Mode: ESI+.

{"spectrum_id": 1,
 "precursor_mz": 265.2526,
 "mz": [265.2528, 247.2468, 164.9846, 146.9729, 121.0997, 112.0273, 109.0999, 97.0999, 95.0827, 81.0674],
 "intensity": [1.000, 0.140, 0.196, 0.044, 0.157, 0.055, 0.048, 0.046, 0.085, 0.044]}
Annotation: Best ion formula, uncertain: C18H33O+. May be an in-source fragment. It comes off at 9.8 min.

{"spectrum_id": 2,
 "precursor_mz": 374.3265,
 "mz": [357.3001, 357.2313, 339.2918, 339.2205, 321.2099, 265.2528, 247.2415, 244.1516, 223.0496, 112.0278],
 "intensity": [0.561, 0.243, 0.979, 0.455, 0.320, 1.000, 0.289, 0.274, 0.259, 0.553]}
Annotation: Ion formula C21H44NO4+; adduct and structure open. It comes off at 9.8 min.

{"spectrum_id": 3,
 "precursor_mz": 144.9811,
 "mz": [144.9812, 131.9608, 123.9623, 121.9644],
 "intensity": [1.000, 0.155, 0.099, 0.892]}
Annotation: Reads as inorganic or metal-containing ion. Confidence 0.80. It comes off at 9.8 min.

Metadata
Organism: Mus musculus
Mass spectrometer: maXis
Preparation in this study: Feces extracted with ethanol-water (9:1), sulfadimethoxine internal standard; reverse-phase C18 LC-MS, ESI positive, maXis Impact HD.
Sample metadata: health: NASH, obesity, no IgA; treatment: high-fat diet; extract: ethanol-water (9:1); time: 6 months; antibiotics: none; strain: C57Bl/6; material: feces; method: reverse phase C18, ESI positive, maXis Impact HD; genotype: Iga knockout
Data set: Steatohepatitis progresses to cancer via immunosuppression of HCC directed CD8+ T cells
